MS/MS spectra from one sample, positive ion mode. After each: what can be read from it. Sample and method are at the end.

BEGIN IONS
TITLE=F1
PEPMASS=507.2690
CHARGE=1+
95.0853 6 C7H11+
176.9919 4 C3H7NaO5P+
195.0024 100 C3H9NaO6P+
313.2725 31 C19H37O3+
END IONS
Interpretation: Probably LPG 16:0, C22H45O9P, as [M+Na]+. It comes off at 623 s.

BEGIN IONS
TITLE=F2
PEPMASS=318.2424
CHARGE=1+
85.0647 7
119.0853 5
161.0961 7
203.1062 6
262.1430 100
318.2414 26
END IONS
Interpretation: Composition C20H32NO2+; not identified further. Some main peaks are unassigned, so the spectrum may be mixed. It comes off at 624 s.

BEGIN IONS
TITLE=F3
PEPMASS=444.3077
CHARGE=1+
81.0699 10 C6H9+
83.0854 23 C6H11+
89.0596 8 C4H9O2+
93.0697 20 C7H9+
95.0853 9 C7H11+
98.9840 7 H4O4P+
101.0959 24 C6H13O+
107.0855 10 C8H11+
109.1011 8 C8H13+
121.0649 12 C8H9O+
143.0093 11 C2H8O5P+
165.0909 9 C10H13O2+
199.0725 100 C6H16O5P+
203.1271 14 C10H19O4+
299.1607 80 C12H28O6P+
315.1790 15
357.1460 10
399.2495 45 C18H40O7P+ (loss of C2H7N)
END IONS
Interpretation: C20H47NO7P+; most likely C20H43O7P as [M+NH4]+. No structure assigned. It comes off at 625 s.
Ranked candidates for C20H43O7P [M+NH4]+: CCCCCCOCCOP(=O)(OCCOCCCC)OCCOCCCC (in silico), p=0.10 | not listed, p=0.90

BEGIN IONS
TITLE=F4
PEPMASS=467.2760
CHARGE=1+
81.0698 24 C6H9+
83.0856 18 C6H11+
85.1014 11 C6H13+
93.0696 13 C7H9+
95.0853 32 C7H11+
98.9840 14 H4O4P+
105.0700 14 C8H9+
107.0854 27 C8H11+
109.0649 7 C7H9O+
109.1010 32 C8H13+
119.0853 13 C9H11+
121.1012 8
123.1166 12 C9H15+
133.1008 17
135.1168 7 C10H15+
155.0100 55 C3H8O5P+
259.1693 8
313.2729 100 C19H37O3+
END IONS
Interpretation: Tentative composition C22H44O8P+. Class: Glycerophospholipids. It comes off at 625 s.

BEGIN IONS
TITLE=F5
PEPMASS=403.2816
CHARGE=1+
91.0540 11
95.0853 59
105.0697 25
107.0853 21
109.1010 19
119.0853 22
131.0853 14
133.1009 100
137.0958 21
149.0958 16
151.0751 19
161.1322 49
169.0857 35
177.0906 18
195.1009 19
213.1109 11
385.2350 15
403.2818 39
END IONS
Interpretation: By mass alone: 161.1322 C12H17+, 149.0958 C10H13O+, 137.0958 C9H13O+, 131.0853 C10H11+, 119.0853 C9H11+, 109.1010 C8H13+, 107.0853 C8H11+, 105.0697 C8H9+, 95.0853 C7H11+, 91.0540 C7H7+. Tentative formulas, best first: C23H40NaO4+ (score 0.09, explains 96%). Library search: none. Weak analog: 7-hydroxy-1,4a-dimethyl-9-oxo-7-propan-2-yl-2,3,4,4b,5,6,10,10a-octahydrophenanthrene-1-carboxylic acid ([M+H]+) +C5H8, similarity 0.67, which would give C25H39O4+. It comes off at 627 s.

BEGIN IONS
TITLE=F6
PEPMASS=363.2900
81.0699 82 C6H9+
90.9765 100
93.0696 59 C7H9+
95.0853 90 C7H11+
105.0696 52 C8H9+
107.0855 76 C8H11+
109.1010 95 C8H13+
119.0851 63 C9H11+
121.1007 74
133.1010 53
135.1166 52 C10H15+
145.1009 58
147.1166 57 C11H15+
158.9641 51
159.1164 57 C12H15+
345.2438 57
345.2784 52 C23H37O2+ (loss of H2O)
363.2883 95 C23H39O3+ (precursor)
END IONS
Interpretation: Tentative composition C23H39O3+. It comes off at 628 s.

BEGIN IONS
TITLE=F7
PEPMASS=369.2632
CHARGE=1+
81.0699 17 C6H9+
93.0696 12 C7H9+
95.0854 26 C7H11+
107.0853 24 C8H11+
109.1009 28 C8H13+
111.0803 13 C7H11O+
113.0959 13 C7H13O+
121.1010 24
123.1167 32 C9H15+
125.0960 26 C8H13O+
135.1164 10 C10H15+
153.0908 17 C9H13O2+
163.1478 45 C12H19+
167.0854 10 C13H11+
181.1583 100 C12H21O+
211.1481 12
253.1581 10 C18H21O+
324.3245 17
END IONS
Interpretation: Tentative composition C21H37O5+. It comes off at 629 s.
Ranked candidates for C21H38O6 [M+H-H2O]+: CCC(=O)C(C)C(O)C(C)C(=O)OC1C(C)C(C(C)C)OC(O)(CC)C1C, p=0.30 | not listed, p=0.70

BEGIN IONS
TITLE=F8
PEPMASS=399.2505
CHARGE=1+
81.0699 14 C6H9+
83.0855 25 C6H11+
93.0697 8 C7H9+
95.0855 11 C7H11+
98.9839 18 H4O4P+
101.0959 30 C6H13O+ from *CCOCCCC
109.1007 14 C8H13+
119.0852 8 C9H11+
121.1010 9
133.1012 10
143.0100 15 C2H8O5P+
145.1007 9
199.0725 100 C6H16O5P+
299.1607 43 C12H28O6P+ from *OP(=O)(OCCOCCCC)OCCOCCCC
350.2396 8
381.2395 8 C18H38O6P+ (loss of H2O)
381.3184 9
399.2481 39 C18H40O7P+ (precursor)
END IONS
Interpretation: Likely Tri(butoxyethyl)phosphate, CCCCOCCOP(=O)(OCCOCCCC)OCCOCCCC (C18H39O7P, [M+H]+). Class: Organic phosphoric acids and derivatives. It comes off at 630 s.
Ranked candidates for C18H39O7P [M+H]+: Tri(butoxyethyl)phosphate, CCCCOCCOP(=O)(OCCOCCCC)OCCOCCCC, p=0.87 | not listed, p=0.13

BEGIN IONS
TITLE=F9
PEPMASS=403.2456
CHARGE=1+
81.0697 8 C6H9+
93.0698 7 C7H9+
95.0854 20 C7H11+
105.0698 9 C8H9+
107.0855 11 C8H11+
109.1011 12 C8H13+
119.0850 9 C9H11+
121.1009 7
131.0855 6 C10H11+
133.1009 20
137.0963 11 C9H13O+
147.1163 7 C11H15+
159.1166 7 C12H15+
161.1321 13 C12H17+
169.0857 9 C9H13O3+
339.1926 63
371.2185 24 C21H32NaO4+ (loss of CH4O)
403.2443 100 C22H36NaO5+ (precursor)
END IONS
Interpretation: Tentative composition C22H36NaO5+. It comes off at 631 s.

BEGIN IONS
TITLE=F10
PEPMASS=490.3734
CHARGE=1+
104.1068 100 C5H14NO+
132.1016 20 C6H14NO2+
490.3729 92 C26H52NO7+ (precursor)
END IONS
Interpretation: Likely LDGCC 16:0, CCCCCCCCCCCCCCCC(=O)OCC(O)COC(OCC[N+](C)(C)C)C(=O)[O-] or a close isomer (C26H51NO7, [M+H]+). It comes off at 631 s.
Ranked candidates for C26H51NO7 [M+H]+: LDGCC 16:0, CCCCCCCCCCCCCCCC(=O)OCC(O)COC(OCC[N+](C)(C)C)C(=O)[O-], p=0.84 | not listed, p=0.16

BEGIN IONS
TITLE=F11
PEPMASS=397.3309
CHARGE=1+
79.0543 16 C6H7+
81.0699 89 C6H9+
83.0855 23 C6H11+
95.0854 52 C7H11+
97.1010 18 C7H13+
99.0803 67 C6H11O+
107.0853 18 C8H11+
109.1010 37 C8H13+
117.0907 26 C6H13O2+
119.0852 16 C9H11+
121.1009 21
123.1165 20 C9H15+
133.1009 21
147.1165 15 C11H15+
161.1321 17 C12H17+
245.2259 31
263.2363 29 C18H31O+
379.3188 100 C24H43O3+ (loss of H2O)
END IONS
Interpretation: Probably MG 21:2, C24H44O4, as [M+H]+. It comes off at 633 s.

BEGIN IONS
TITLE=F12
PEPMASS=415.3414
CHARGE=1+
81.0698 100 C6H9+
83.0855 38 C6H11+
93.0698 52 C7H9+
95.0852 80 C7H11+
99.0802 51 C6H11O+
107.0855 50 C8H11+
109.1011 70 C8H13+
119.0852 59 C9H11+
121.1011 52
123.1167 40 C9H15+
133.1007 42
135.1165 42 C10H15+
145.1009 39
155.0679 40
159.1166 40 C12H15+
188.1188 39 C13H16O+•
303.0828 86
379.3247 54
END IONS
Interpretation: C24H47O5+; most likely C24H46O5 as [M+H]+. No structure assigned. Class: Fatty Acyls. A better scan would help confirm this. It comes off at 635 s.
Ranked candidates for C24H46O5 [M+H]+: 2,2-bis(hydroxymethyl)butyl (Z)-12-hydroxyoctadec-9-enoate, CCCCCCC(O)CC=CCCCCCCCC(=O)OCC(CC)(CO)CO, p=0.36 | not listed, p=0.64

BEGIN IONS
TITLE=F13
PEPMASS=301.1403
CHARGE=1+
81.0700 59 C6H9+
93.0697 51 C7H9+
95.0854 67 C7H11+
107.0852 58 C8H11+
109.1009 61 C8H13+
119.0854 52 C9H11+
121.1009 72
133.1015 53
145.1007 64
147.1162 54 C11H15+
159.1163 58 C12H15+
161.1320 56 C12H17+
171.1167 48 C13H15+
173.1325 57 C13H17+
199.1483 48 C15H19+
215.1430 68 C15H19O+ (loss of CH3NaO3)
283.2049 100
284.2214 49
END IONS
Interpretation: C16H22NaO4+; most likely C16H22O4 as [M+Na]+. No structure assigned. It comes off at 635 s.

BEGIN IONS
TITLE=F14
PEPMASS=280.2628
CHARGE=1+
81.0699 87 C6H9+
83.0855 42 C6H11+
95.0854 100 C7H11+
97.1011 38 C7H13+
107.0852 27 C8H11+
109.1010 64 C8H13+
119.0856 26 C9H11+
121.1010 31
123.1167 32 C9H15+
133.1009 38
135.1165 27 C10H15+
147.1168 22 C11H15+
149.0231 92
150.0265 94
161.1324 30
245.2261 50 C18H29+ (loss of H2O + NH3)
263.2361 64 C18H31O+ (loss of NH3)
280.2629 49 C18H34NO+ (precursor)
END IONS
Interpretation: Tentatively the lipid FA 18:2 amide (C18H33NO, [M+H]+). It comes off at 635 s.

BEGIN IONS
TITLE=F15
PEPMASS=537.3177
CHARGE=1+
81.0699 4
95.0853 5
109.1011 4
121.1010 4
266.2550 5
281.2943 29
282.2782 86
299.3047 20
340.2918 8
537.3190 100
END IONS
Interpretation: Composition C31H46NaO6+; not identified further. Another ion of the same compound would help confirm this. Some main peaks are unassigned, so the spectrum may be mixed. It comes off at 635 s.

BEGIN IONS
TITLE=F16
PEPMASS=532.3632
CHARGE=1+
81.0699 33 C6H9+
95.0853 15 C7H11+
107.0854 28 C8H11+
109.1008 16 C8H13+
133.1010 32
145.1006 23
147.1167 16 C11H15+
159.1163 16 C12H15+
255.1385 22 C17H19O2+
289.1783 46 C18H25O3+
307.1894 29 C18H27O4+
311.1994 61 C21H27O2+
329.2105 14 C21H29O3+
357.2057 14 C22H29O4+
367.2625 43 C25H35O2+
395.2574 27
413.2690 54 C26H37O4+
532.3652 100 C31H50NO6+ (precursor)
END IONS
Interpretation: C31H50NO6+; most likely C31H46O6 as [M+NH4]+. No structure assigned. It comes off at 636 s.

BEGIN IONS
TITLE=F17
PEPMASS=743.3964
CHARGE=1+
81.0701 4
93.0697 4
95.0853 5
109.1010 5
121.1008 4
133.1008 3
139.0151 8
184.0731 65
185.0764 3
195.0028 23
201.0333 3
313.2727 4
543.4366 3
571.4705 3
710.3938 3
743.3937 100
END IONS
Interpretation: By mass alone: 109.1010 C8H13+, 95.0853 C7H11+, 93.0697 C7H9+, 81.0701 C6H9+. No formula scored well. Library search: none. It comes off at 637 s.

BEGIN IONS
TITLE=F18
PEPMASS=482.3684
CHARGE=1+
81.0699 4 C6H9+
87.0439 13 C4H7O2+
89.0594 7 C4H9O2+
95.0856 5 C7H11+
104.1069 12
107.0853 5 C8H11+
109.1013 6 C8H13+
133.0857 4
227.2002 100 C14H27O2+
336.1943 6
END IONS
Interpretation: Tentatively CCCCCCCCCCCC(=O)OCCOCCOCCOCCOCCOCCO or a related isomer (C24H48O8, [M+NH4]+). Class: Fatty Acyls. It comes off at 637 s.
Ranked candidates for C24H48O8 [M+NH4]+: CCCCCCCCCCCC(=O)OCCOCCOCCOCCOCCOCCO, p=0.67 | not listed, p=0.33

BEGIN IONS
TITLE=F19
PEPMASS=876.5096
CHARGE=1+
85.0647 45 C5H9O+
93.0697 30 C7H9+
107.0854 32 C8H11+
121.0646 35 C8H9O+
133.1010 38
139.0750 52 C8H11O2+
145.1008 29
149.0958 55 C10H13O+
161.0958 63 C11H13O+
167.1063 34 C10H15O2+
177.0908 77 C11H13O2+
179.1063 35 C11H15O2+
195.1010 100 C11H15O3+
213.1113 96 C11H17O4+
257.1531 35 C17H21O2+
787.4380 35 C47H63O10+ (loss of H11NO4)
805.4500 50 C47H65O11+ (loss of H9NO3)
823.4634 51 C47H67O12+ (loss of 2 H2O + NH3)
END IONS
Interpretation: Tentatively CC1=CC(C)CC2(C)CCC(O2)C23CCC(C)(CC(O2)C2OC(C)(CC2=O)C2OC4(CCCC(O4)C(C)C(=O)OC4CC(C5(O)OCCC(C)C5O)OC4C=C1)CCC2O)O3 or a related isomer (C47H70O14, [M+NH4]+). It comes off at 637 s.

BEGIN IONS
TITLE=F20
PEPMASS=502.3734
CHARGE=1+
85.1011 24 C6H13+
87.0440 7 C4H7O2+
89.0596 100
93.0698 9 C7H9+
121.0645 57 C8H9O+
133.0857 75
135.0803 6 C9H11O+
147.0802 15 C10H11O+
165.0907 46 C10H13O2+
177.1120 18
209.1168 18 C12H17O3+
247.2051 26 C17H27O+
271.1532 5 C14H23O5+
291.2309 42
335.2580 6
359.2057 53 C18H31O7+
421.2944 12 C25H41O5+ (loss of C2H11NO2)
485.3460 30 C27H49O7+ (loss of NH3)
END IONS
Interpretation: Tentatively CCCCCCCCCc1ccc(OCCOCCOCCOCCOCCOCCO)cc1 or a related isomer (C27H48O7, [M+NH4]+). Class: Benzene and substituted derivatives. It comes off at 640 s.
Ranked candidates for C27H48O7 [M+NH4]+: CCCCCCC(C)(C)c1ccc(OCCOCCOCCOCCOCCOCCO)cc1, p=0.21 | CCCCCCCCCc1ccc(OCCOCCOCCOCCOCCOCCO)cc1, p=0.14 | not listed, p=0.65

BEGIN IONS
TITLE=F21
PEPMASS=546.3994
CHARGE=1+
85.1011 23 C6H13+
87.0439 11 C4H7O2+
89.0596 100
93.0698 7 C7H9+
121.0646 31 C8H9O+
133.0856 70
135.0803 5 C9H11O+
147.0801 11 C10H11O+
149.0956 9 C10H13O+
163.1116 7 C11H15O+
165.0907 25 C10H13O2+
177.1119 20
209.1169 13 C12H17O3+
247.2050 24 C17H27O+
291.2307 39 C19H31O2+
335.2573 7
403.2313 22 C20H35O8+
529.3722 19 C29H53O8+ (loss of NH3)
END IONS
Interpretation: Tentatively CCCCCCCCCc1ccc(OCCOCCOCCOCCOCCOCCOCCO)cc1 or a related isomer (C29H52O8, [M+NH4]+). Class: Benzene and substituted derivatives. It comes off at 640 s.
Ranked candidates for C29H52O8 [M+NH4]+: CCCCCCCCCc1ccc(OCCOCCOCCOCCOCCOCCOCCO)cc1, p=0.22 | CCCCCCC(C)(C)c1ccc(OCCOCCOCCOCCOCCOCCOCCO)cc1, p=0.18 | not listed, p=0.60

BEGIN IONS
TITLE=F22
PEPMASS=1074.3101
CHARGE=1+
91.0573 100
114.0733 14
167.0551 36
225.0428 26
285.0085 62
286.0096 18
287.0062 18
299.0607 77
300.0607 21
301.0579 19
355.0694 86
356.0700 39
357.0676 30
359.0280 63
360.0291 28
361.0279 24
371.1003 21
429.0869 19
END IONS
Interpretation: Reads as siloxane background ion. It comes off at 640 s.

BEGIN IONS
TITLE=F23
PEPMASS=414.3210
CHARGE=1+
85.1011 20 C6H13+
89.0596 45
93.0698 9 C7H9+
121.0646 67 C8H9O+
133.0857 24
147.0802 5 C10H11O+
165.0908 42 C10H13O2+
177.1120 6
183.1012 5 C10H15O3+
209.1168 12 C12H17O3+
247.2052 5
271.1533 100 C14H23O5+
291.2317 6
397.2942 8 C23H41O5+ (loss of NH3)
END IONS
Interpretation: C23H44NO5+; most likely C23H40O5 as [M+NH4]+. No structure assigned. It comes off at 641 s.
Ranked candidates for C23H40O5 [M+NH4]+: CCCCCCC(C)(C)c1ccc(OCCOCCOCCOCCO)cc1, p=0.30 | not listed, p=0.70

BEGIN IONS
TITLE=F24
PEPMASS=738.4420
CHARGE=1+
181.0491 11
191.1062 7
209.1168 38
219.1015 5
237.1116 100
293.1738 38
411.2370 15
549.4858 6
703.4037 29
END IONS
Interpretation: Precursor loses H2O + NH3 to 703.4037. Tentative formulas, best first: C39H64NO12+ (score 0.57, explains 91%). Assuming C39H64NO12+: fragment formulas: 703.4037 C39H59O11+, 411.2370 C22H35O7+, 293.1738 C17H25O4+, 237.1116 C13H17O4+, 219.1015 C13H15O3+, 209.1168 C12H17O3+, 191.1062 C12H15O2+, 181.0491 C9H9O4+. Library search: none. It comes off at 641 s.

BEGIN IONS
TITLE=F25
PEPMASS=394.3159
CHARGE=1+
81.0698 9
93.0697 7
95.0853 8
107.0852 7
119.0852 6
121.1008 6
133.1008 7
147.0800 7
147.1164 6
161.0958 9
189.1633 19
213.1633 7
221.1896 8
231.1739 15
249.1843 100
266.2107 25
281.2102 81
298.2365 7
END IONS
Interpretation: Tentative composition C20H44NO6+. A better scan would help confirm this. It comes off at 642 s.
